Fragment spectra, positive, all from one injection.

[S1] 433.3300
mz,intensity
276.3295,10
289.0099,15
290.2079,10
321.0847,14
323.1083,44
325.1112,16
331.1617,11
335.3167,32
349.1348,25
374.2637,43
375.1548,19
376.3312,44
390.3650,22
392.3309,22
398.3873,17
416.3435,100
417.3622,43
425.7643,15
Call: Best ion formula, uncertain: C27H45O4+. Much of the strong signal is not assigned to this ion. Retention 84.5 min.

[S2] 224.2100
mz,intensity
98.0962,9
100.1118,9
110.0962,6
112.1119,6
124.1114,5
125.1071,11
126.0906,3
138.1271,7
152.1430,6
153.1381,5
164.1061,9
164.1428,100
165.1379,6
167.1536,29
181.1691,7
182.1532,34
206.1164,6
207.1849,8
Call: Ion C13H26N3+, likely [M+H]+ of C13H25N3; structure open. Retention 74.2 min.
Peaks: 207.1849 C13H23N2+ (loss of NH3) | 181.1691 C11H21N2+ (loss of C2H5N) | 167.1536 C10H19N2+ (loss of C3H7N) | 165.1379 C10H17N2+ (loss of C3H9N) | 164.1428 C11H18N+ (loss of C2H8N2) | 153.1381 C9H17N2+ (loss of C4H9N) | 152.1430 C10H18N+ (loss of C3H8N2) | 138.1271 C9H16N+ (loss of C4H10N2) | 125.1071 C7H13N2+ (loss of C6H13N) | 124.1114 C8H14N+ | 112.1119 C7H14N+ | 110.0962 C7H12N+ | 100.1118 C6H14N+ | 98.0962 C6H12N+
Candidates for C13H25N3 [M+H]+, with the chance of each: CC(C)C1N2CC3(C)CN1CC(C)(C2)C3N (11%) | something else (89%)

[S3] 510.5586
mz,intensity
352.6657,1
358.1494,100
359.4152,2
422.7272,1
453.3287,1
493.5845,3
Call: Best ion formula, uncertain: C34H72NO+. Much of the strong signal is not assigned to this ion. Retention 72.4 min.

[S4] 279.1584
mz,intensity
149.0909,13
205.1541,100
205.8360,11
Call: Best ion formula, uncertain: C16H23O4+. Much of the strong signal is not assigned to this ion. Retention 87.4 min.

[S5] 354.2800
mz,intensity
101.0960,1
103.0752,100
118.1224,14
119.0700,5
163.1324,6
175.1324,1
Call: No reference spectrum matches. Formula: undetermined. Small ions: 163.1324 C8H19O3+, 119.0700 C5H11O3+, 118.1224 C6H16NO+. Retention 76.3 min.

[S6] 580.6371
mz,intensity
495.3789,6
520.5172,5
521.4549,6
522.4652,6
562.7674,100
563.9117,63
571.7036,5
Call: Best ion formula, uncertain: C39H82NO+. Retention 88.5 min.

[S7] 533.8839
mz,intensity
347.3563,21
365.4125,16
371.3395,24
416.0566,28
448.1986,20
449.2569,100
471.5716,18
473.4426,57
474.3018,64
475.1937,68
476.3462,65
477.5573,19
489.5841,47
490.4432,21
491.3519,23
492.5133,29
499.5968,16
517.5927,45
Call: Reads as inorganic or metal-containing ion. This scan alone may not settle the call. Retention 83.7 min.

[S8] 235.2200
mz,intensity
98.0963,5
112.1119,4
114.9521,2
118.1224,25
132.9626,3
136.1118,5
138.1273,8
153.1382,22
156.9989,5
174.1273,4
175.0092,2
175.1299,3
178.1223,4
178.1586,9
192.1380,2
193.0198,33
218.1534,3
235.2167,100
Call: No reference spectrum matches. Formula: undetermined. Retention 84.4 min.

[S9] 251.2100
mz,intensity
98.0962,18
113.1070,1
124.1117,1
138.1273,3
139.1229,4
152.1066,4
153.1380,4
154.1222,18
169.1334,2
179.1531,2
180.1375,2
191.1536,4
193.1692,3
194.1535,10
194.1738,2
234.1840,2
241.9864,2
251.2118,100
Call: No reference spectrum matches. Ranked ion formulas (unconfirmed): C15H27N2O+ (score 0.82, explains 89%). Top candidate: [M+H]+ of C15H26N2O. Under C15H27N2O+: fragments: 234.1840 C15H24NO+, 194.1535 C12H20NO+, 193.1692 C12H21N2+, 191.1536 C12H19N2+, 180.1375 C11H18NO+, 179.1531 C11H19N2+, 169.1334 C9H17N2O+, 154.1222 C9H16NO+, 153.1380 C9H17N2+, 152.1066 C9H14NO+, 139.1229 C8H15N2+, 138.1273 C9H16N+, 124.1117 C8H14N+, 113.1070 C6H13N2+, 98.0962 C6H12N+. Retention 77.5 min.

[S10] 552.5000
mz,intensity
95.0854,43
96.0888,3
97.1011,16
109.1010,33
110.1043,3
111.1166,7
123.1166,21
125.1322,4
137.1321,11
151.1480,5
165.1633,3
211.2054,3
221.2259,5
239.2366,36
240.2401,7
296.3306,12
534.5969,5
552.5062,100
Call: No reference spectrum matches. Ranked ion formulas (unconfirmed): C34H66NO4+ (score 0.24, explains 82%). Small ions: 165.1633 C12H21+, 151.1480 C11H19+, 137.1321 C10H17+, 125.1322 C9H17+, 123.1166 C9H15+, 111.1166 C8H15+, 109.1010 C8H13+, 97.1011 C7H13+, 95.0854 C7H11+. Retention 71.5 min.

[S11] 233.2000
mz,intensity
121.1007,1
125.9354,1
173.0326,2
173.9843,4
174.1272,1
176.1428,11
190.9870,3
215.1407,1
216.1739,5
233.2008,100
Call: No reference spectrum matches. Formula: undetermined. Precursor loses NH3 to 216.1739. Small ions: 174.1272 C12H16N+, 121.1007 C9H13+. Retention 87.6 min.

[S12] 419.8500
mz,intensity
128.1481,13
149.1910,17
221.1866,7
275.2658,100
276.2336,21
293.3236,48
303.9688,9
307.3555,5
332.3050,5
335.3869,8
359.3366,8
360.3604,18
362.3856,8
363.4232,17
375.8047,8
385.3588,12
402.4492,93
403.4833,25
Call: Reads as inorganic or metal-containing ion. This scan alone may not settle the call. Retention 76.4 min.

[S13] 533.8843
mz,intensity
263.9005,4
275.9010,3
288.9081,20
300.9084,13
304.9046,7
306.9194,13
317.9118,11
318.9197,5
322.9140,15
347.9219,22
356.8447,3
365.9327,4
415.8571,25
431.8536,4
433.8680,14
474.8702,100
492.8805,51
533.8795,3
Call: Reads as inorganic or metal-containing ion. Retention 85.1 min.

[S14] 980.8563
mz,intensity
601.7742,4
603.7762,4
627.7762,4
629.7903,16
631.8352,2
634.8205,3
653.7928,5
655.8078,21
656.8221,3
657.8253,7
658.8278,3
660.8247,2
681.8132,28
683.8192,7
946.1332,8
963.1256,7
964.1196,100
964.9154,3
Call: Best ion formula, uncertain: C63H114NO6+. This scan alone may not settle the call. Much of the strong signal is not assigned to this ion. Retention 71.8 min.

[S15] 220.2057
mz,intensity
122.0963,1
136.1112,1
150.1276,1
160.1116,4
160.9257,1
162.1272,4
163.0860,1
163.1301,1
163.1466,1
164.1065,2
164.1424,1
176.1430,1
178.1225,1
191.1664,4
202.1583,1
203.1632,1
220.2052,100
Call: Best ion formula, uncertain: C15H26N+. Retention 78.3 min.
Peaks: 220.2052 precursor | 191.1664 C13H21N+• | 176.1430 C12H18N+ (loss of C3H8) | 164.1424 C11H18N+ (loss of C4H8) | 162.1272 C11H16N+ (loss of C4H10) | 150.1276 C10H16N+ (loss of C5H10) | 136.1112 C9H14N+ (loss of C6H12) | 122.0963 C8H12N+ (loss of C7H14)

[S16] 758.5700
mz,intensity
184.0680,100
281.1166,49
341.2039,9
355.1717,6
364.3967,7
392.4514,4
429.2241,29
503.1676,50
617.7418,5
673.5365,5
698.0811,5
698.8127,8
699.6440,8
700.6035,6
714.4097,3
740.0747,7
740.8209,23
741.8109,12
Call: Best ion formula, uncertain: C42H81NO8P+. Much of the strong signal is not assigned to this ion. Retention 84.6 min.

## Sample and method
Organism or sample type: Homo sapiens
MS platform: LTQ Orbitrap Velos
Treatment: icMERS-CoV infection
Method: lipidomics LC-MS/MS positive mode, HSS T3 column, LTQ Orbitrap Velos
Material: primary human airway epithelial cells
Time: 36 h
Study: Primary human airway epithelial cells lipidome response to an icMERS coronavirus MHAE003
